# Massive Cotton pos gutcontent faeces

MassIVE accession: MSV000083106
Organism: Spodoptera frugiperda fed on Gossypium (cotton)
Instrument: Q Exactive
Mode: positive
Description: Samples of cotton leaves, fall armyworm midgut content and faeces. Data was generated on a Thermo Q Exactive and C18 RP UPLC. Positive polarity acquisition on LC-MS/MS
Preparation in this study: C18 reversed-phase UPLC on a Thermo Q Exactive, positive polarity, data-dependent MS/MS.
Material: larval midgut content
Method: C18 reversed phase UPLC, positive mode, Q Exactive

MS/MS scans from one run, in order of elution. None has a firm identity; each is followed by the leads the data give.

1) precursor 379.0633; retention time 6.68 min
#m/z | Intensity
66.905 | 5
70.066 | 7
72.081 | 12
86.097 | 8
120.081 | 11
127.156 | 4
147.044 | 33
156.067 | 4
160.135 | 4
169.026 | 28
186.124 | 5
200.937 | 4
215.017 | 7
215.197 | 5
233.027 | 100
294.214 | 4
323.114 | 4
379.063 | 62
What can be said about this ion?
By mass alone: 120.081 C8H10N+, 86.097 C5H12N+, 72.081 C4H10N+, 70.066 C4H8N+.

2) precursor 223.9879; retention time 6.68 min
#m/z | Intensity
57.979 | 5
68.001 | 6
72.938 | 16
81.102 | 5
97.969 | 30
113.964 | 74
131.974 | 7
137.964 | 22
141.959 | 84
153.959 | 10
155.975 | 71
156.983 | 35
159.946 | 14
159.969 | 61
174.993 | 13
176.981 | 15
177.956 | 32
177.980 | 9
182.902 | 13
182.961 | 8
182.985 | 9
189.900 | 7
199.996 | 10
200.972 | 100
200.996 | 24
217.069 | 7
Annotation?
Likely inorganic or metal-containing ion. Confidence 0.80.

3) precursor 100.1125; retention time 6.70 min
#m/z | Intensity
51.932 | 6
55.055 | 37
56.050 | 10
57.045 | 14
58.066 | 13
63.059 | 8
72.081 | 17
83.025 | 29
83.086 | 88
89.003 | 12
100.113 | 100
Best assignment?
Fragments: 83.086 C6H11+, 72.081 C4H10N+, 58.066 C3H8N+, 55.055 C4H7+. Ion C6H14N+, likely [M+H]+ of C6H13N; structure open. Confidence 0.86.
Possible structures for C6H13N [M+H]+ (probability): Cyclohexylamine, NC1CCCCC1 0.39 | other 0.61

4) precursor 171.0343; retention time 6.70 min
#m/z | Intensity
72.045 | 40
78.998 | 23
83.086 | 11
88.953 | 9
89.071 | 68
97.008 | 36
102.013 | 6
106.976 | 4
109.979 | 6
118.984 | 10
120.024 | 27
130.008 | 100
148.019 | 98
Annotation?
No confident match or formula.

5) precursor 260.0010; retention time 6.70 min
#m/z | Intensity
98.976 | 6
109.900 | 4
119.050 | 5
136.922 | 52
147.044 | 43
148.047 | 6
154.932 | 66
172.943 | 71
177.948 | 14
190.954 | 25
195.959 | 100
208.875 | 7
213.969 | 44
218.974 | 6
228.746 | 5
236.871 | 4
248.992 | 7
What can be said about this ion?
Likely inorganic or metal-containing ion. Confidence 0.80.

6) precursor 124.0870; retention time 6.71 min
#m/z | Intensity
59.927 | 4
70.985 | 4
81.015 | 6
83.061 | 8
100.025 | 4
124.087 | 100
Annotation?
Tentative composition C6H10N3+.

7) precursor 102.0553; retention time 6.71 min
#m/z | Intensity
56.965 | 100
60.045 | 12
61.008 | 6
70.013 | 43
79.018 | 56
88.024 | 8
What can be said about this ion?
Tentative composition C4H8NO2+. Some main peaks are unassigned, so the spectrum may be mixed.

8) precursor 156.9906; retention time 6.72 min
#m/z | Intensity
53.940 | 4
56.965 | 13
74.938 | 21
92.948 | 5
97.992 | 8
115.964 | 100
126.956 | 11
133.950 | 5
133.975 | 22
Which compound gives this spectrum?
Likely inorganic or metal-containing ion. Confidence 0.80.

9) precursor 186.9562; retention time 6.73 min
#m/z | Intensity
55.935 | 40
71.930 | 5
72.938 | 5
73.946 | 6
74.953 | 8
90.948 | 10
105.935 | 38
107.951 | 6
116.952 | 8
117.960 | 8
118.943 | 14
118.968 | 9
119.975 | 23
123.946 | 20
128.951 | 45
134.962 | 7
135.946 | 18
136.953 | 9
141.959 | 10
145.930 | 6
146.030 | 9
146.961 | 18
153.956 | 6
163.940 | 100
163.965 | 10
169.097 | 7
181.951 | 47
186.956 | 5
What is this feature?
Likely inorganic or metal-containing ion. Confidence 0.80.

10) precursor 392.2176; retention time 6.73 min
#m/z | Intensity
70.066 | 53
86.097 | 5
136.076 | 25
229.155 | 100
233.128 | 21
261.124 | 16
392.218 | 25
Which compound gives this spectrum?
Tentatively Tyr-Pro-Ile, CCC(C)C(NC(=O)C1CCCN1C(=O)C(N)Cc1ccc(O)cc1)C(=O)O or a related isomer (C20H29N3O5, [M+H]+). Confidence 0.53.
Possible structures for C20H29N3O5 [M+H]+ (probability): Tyr-Pro-Ile, CCC(C)C(NC(=O)C1CCCN1C(=O)C(N)Cc1ccc(O)cc1)C(=O)O 0.19 | Tyr-Pro-Leu, CC(C)CC(NC(=O)C1CCCN1C(=O)C(N)Cc1ccc(O)cc1)C(=O)O 0.18 | other 0.63

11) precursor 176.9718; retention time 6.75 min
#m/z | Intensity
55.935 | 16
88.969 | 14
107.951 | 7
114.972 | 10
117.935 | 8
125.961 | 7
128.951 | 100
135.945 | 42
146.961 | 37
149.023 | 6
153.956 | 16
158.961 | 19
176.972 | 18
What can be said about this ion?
Likely inorganic or metal-containing ion. Confidence 0.80.

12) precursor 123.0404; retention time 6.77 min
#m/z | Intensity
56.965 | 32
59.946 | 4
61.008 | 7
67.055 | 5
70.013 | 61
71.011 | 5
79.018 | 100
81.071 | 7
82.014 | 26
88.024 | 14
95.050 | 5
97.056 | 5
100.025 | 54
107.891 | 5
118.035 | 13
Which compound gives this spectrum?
Reads as magnesium adduct ion (MgC4H7N2O+). Confidence 0.75.

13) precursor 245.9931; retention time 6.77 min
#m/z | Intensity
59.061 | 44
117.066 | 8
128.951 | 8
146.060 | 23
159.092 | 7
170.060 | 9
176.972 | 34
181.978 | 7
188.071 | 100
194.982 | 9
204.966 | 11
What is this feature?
Likely inorganic or metal-containing ion. This scan alone may not settle the call. Confidence 0.78.

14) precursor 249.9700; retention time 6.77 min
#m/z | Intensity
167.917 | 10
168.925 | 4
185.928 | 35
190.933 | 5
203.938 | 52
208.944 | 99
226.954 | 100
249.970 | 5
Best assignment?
Likely inorganic or metal-containing ion. Confidence 0.80.

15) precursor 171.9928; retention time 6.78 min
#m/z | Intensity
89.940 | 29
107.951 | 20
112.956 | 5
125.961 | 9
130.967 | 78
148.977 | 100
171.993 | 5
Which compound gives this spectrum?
Likely inorganic or metal-containing ion. Confidence 0.80.

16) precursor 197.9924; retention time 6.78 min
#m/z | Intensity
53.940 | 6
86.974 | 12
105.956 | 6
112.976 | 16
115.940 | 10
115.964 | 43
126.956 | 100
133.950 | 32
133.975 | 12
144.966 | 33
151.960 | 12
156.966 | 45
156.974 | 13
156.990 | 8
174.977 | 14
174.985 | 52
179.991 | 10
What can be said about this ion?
Likely inorganic or metal-containing ion. Confidence 0.80.

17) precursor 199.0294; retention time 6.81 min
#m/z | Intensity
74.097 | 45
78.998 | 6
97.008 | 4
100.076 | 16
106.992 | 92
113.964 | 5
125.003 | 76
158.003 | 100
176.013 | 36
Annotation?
Unknown.

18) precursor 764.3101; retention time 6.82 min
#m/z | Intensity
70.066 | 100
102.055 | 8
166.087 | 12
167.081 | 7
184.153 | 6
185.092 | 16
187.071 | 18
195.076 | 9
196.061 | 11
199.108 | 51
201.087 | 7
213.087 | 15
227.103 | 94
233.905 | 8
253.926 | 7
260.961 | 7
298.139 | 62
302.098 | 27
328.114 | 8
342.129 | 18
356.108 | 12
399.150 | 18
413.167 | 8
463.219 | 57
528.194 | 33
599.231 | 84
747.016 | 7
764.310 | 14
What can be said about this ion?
By mass alone: 102.055 C4H8NO2+, 70.066 C4H8N+. Often a marker: 70.066 (proline immonium); isomers are possible.

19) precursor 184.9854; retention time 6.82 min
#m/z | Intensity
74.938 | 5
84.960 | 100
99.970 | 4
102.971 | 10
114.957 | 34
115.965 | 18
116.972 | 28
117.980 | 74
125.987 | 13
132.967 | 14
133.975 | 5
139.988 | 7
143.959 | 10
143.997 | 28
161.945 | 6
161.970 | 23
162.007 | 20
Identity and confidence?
Likely inorganic or metal-containing ion. Confidence 0.80.
